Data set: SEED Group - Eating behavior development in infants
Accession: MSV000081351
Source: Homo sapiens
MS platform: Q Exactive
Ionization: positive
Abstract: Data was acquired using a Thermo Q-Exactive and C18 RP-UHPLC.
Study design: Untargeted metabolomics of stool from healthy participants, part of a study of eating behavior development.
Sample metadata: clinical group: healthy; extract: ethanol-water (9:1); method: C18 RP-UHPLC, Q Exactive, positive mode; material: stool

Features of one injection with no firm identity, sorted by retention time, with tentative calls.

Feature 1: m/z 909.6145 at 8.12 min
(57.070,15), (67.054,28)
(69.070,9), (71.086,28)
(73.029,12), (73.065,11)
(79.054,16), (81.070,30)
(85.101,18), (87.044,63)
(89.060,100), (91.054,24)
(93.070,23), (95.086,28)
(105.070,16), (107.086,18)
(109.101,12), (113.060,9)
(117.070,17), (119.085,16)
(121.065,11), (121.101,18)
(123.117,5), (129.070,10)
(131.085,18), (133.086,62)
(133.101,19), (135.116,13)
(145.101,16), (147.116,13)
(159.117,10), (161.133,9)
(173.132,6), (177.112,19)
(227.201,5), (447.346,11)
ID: Low-mass fragments fit 173.132 C13H17+, 161.133 C12H17+, 159.117 C12H15+, 147.116 C11H15+, 145.101 C11H13+, 135.116 C10H15+, 131.085 C10H11+, 129.070 C10H9+, 123.117 C9H15+, 121.101 C9H13+, 121.065 C8H9O+, 119.085 C9H11+, 117.070 C9H9+, 113.060 C6H9O2+, 109.101 C8H13+, 107.086 C8H11+, 105.070 C8H9+, 95.086 C7H11+, 93.070 C7H9+, 91.054 C7H7+, 89.060 C4H9O2+, 87.044 C4H7O2+, 85.101 C6H13+, 81.070 C6H9+, 79.054 C6H7+, 73.065 C4H9O+, 73.029 C3H5O2+, 71.086 C5H11+, 69.070 C5H9+, 67.054 C5H7+, 57.070 C4H9+. Formula: undetermined. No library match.

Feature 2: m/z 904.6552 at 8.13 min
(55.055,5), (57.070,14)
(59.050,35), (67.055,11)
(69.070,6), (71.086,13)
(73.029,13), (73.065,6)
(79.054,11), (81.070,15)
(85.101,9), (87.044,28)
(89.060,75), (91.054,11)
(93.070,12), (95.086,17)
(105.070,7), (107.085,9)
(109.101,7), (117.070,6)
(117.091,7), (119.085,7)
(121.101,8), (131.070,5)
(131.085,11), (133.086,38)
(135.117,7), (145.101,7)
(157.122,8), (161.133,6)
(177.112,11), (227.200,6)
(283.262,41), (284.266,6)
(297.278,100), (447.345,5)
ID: Low-mass fragments fit 161.133 C12H17+, 157.122 C9H17O2+, 145.101 C11H13+, 135.117 C10H15+, 131.085 C10H11+, 121.101 C9H13+, 119.085 C9H11+, 117.091 C6H13O2+, 117.070 C9H9+, 109.101 C8H13+, 107.085 C8H11+, 105.070 C8H9+, 95.086 C7H11+, 93.070 C7H9+, 91.054 C7H7+, 89.060 C4H9O2+, 87.044 C4H7O2+, 85.101 C6H13+, 81.070 C6H9+, 79.054 C6H7+, 73.065 C4H9O+, 73.029 C3H5O2+, 71.086 C5H11+, 69.070 C5H9+, 67.055 C5H7+, 59.050 C3H7O+, 57.070 C4H9+, 55.055 C4H7+. Formula: undetermined. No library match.

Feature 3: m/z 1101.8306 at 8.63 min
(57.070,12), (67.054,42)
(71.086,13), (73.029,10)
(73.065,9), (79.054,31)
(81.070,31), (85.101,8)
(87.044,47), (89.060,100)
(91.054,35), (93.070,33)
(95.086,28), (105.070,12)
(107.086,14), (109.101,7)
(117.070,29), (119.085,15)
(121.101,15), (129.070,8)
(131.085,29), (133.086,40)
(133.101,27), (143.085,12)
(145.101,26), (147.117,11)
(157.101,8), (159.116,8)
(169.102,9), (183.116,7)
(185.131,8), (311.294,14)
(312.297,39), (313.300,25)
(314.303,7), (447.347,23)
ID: Low-mass fragments fit 159.116 C12H15+, 157.101 C12H13+, 147.117 C11H15+, 145.101 C11H13+, 143.085 C11H11+, 131.085 C10H11+, 129.070 C10H9+, 121.101 C9H13+, 119.085 C9H11+, 117.070 C9H9+, 109.101 C8H13+, 107.086 C8H11+, 105.070 C8H9+, 95.086 C7H11+, 93.070 C7H9+, 91.054 C7H7+, 89.060 C4H9O2+, 87.044 C4H7O2+, 85.101 C6H13+, 81.070 C6H9+, 79.054 C6H7+, 73.065 C4H9O+, 73.029 C3H5O2+, 71.086 C5H11+, 67.054 C5H7+, 57.070 C4H9+. Formula: undetermined. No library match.

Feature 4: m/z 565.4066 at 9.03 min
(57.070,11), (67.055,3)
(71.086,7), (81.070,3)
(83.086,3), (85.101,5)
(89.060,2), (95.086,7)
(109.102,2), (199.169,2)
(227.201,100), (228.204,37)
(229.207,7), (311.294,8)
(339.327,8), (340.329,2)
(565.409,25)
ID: Low-mass fragments fit 95.086 C7H11+, 71.086 C5H11+, 57.070 C4H9+. Formula: undetermined. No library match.

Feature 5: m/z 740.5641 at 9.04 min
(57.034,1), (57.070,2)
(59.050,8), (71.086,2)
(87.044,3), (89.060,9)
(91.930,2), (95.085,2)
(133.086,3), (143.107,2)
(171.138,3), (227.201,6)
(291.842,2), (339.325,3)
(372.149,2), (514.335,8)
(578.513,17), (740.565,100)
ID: A weak lead: HexCer 34:0;O3, C40H79NO9, [M+Na]+. Estimated probability 0.51.
Peaks:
  57.034: C3H5O+
  57.070: C4H9+
  59.050: C3H7O+
  71.086: C5H11+
  87.044: C4H7O2+
  95.085: C7H11+
  143.107: C8H15O2+
  171.138: C10H19O2+
  227.201: C14H27O2+
  339.325: C22H43O2+
  514.335: C25H49NNaO8+
  740.565: C40H79NNaO9+ precursor

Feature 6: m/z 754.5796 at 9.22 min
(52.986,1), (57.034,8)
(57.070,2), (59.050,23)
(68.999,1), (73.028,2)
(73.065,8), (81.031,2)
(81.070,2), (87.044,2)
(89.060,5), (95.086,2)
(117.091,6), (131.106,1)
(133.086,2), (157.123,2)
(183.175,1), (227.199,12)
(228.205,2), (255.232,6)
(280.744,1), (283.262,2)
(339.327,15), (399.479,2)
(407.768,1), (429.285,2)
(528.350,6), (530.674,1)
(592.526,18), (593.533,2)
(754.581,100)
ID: A weak lead: HexCer 35:0;O3, C41H81NO9, [M+Na]+. Estimated probability 0.60.
Peaks:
  57.034: C3H5O+
  57.070: C4H9+
  59.050: C3H7O+
  73.028: C3H5O2+
  73.065: C4H9O+
  81.031: C3H6NaO+
  81.070: C6H9+
  87.044: C4H7O2+
  95.086: C7H11+
  117.091: C6H13O2+
  131.106: C7H15O2+
  157.123: C9H17O2+
  255.232: C16H31O2+
  429.285: C23H41O7+
  528.350: C26H51NNaO8+
  592.526: C35H71NNaO4+
  754.581: C41H81NNaO9+ precursor

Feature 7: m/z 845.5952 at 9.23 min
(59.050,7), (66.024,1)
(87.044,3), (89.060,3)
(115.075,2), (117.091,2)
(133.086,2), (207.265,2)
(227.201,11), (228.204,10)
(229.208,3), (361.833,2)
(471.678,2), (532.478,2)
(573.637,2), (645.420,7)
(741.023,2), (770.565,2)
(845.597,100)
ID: Ion C44H86NaO13+, likely [M+Na]+ of C44H86O13; structure open. Another ion of the same compound would help confirm this. Estimated probability 0.72.
Peaks:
  59.050: C3H7O+
  87.044: C4H7O2+
  115.075: C6H11O2+
  117.091: C6H13O2+
  227.201: C14H27O2+
  645.420: C32H62NaO11+
  845.597: C44H86NaO13+ precursor

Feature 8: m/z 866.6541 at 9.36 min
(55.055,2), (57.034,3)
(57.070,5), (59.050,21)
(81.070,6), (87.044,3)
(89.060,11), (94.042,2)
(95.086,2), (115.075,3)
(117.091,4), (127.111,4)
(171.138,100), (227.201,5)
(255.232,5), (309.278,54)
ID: Ion formula probably C46H92NO13+. Another ion of the same compound would help confirm this. Estimated probability 0.54.
Peaks:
  57.070: C4H9+
  59.050: C3H7O+
  81.070: C6H9+
  171.138: C10H19O2+
  227.201: C14H27O2+
  255.232: C16H31O2+
  309.278: C20H37O2+

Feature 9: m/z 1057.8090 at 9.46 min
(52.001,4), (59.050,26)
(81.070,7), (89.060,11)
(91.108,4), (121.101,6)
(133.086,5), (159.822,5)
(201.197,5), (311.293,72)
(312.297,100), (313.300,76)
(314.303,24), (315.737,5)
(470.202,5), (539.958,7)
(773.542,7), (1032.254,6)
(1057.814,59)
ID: Low-mass fragments fit 121.101 C9H13+, 89.060 C4H9O2+, 81.070 C6H9+, 59.050 C3H7O+. Formula: undetermined. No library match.

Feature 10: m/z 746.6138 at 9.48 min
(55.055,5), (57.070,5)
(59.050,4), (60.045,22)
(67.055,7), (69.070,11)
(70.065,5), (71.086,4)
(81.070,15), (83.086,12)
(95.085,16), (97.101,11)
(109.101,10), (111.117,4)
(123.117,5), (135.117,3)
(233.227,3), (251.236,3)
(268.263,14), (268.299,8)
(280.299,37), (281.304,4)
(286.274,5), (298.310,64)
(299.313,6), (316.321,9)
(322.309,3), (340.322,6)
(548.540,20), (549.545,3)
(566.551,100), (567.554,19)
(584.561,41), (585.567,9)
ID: Likely the lipid HexCer 36:0;O3 (C42H83NO9, [M+H]+). Estimated probability 0.90.
Peaks:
  55.055: C4H7+
  57.070: C4H9+
  60.045: C2H6NO+
  67.055: C5H7+
  69.070: C5H9+
  70.065: C4H8N+
  81.070: C6H9+
  83.086: C6H11+
  95.085: C7H11+
  97.101: C7H13+
  109.101: C8H13+
  111.117: C8H15+
  123.117: C9H15+
  268.263: C17H34NO+
  268.299: C18H38N+
  280.299: C19H38N+
  286.274: C17H36NO2+
  298.310: C19H40NO+
  316.321: C19H42NO2+
  548.540: C36H70NO2+
  566.551: C36H72NO3+
  584.561: C36H74NO4+

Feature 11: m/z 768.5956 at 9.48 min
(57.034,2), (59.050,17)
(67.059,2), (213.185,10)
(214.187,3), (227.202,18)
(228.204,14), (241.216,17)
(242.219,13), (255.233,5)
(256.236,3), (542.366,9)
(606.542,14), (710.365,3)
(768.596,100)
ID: Ion formula probably C42H83NNaO9+. Estimated probability 0.90.
Peaks:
  57.034: C3H5O+
  59.050: C3H7O+
  213.185: C13H25O2+
  241.216: C15H29O2+
  255.233: C16H31O2+
  542.366: C27H53NNaO8+
  606.542: C36H73NNaO4+
  768.596: C42H83NNaO9+ precursor
